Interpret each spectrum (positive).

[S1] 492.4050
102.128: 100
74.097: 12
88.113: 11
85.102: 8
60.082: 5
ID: Ion formula probably C30H54NO4+. Confidence 0.81. Observed at 31.1 min. Energy setting: 30.
Peak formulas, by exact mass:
m/z 85.102 C6H13+

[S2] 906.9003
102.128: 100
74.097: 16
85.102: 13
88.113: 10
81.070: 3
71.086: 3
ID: By mass alone: 102.128 C6H16N+, 88.113 C5H14N+, 85.102 C6H13+, 74.097 C4H12N+. Observed at 31.0 min. Energy setting: 30.

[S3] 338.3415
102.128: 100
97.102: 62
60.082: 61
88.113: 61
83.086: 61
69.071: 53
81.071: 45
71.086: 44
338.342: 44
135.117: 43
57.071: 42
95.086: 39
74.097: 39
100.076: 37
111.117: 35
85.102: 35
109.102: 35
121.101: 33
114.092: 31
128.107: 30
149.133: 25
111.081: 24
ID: The ion is C22H44NO+. This scan alone may not settle the call. Confidence 0.94. Observed at 31.1 min. Energy setting: 30.
Peak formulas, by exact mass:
m/z 338.342 precursor
m/z 149.133 C11H17+ (loss of C11H27NO)
m/z 135.117 C10H15+
m/z 121.101 C9H13+
m/z 111.117 C8H15+
m/z 111.081 C7H11O+
m/z 109.102 C8H13+
m/z 97.102 C7H13+
m/z 95.086 C7H11+
m/z 85.102 C6H13+
m/z 83.086 C6H11+
m/z 81.071 C6H9+
m/z 71.086 C5H11+
m/z 69.071 C5H9+
m/z 57.071 C4H9+

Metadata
Sample origin: Homo sapiens
Mass spectrometer: Thermo Q Exactive Orbitrap
Study design: Untargeted lipidomics of MiaPaCa-2 pancreatic cancer cells compared between control and cystine limitation stress adapted (CLSA) cells. The study asks how chronic cystine limitation reprograms lipid metabolism.
This injection: extract: methanol/MTBE/water lipid extraction (upper MTBE phase); material: pancreatic cancer cells; strain: MiaPaCa-2; chromatography: Reversed phase; Cadenza CD-C18 HPLC column (3.0 μm) 2.0 mm i.d. x 150 mm length (Imtakt, CD025)
Dataset: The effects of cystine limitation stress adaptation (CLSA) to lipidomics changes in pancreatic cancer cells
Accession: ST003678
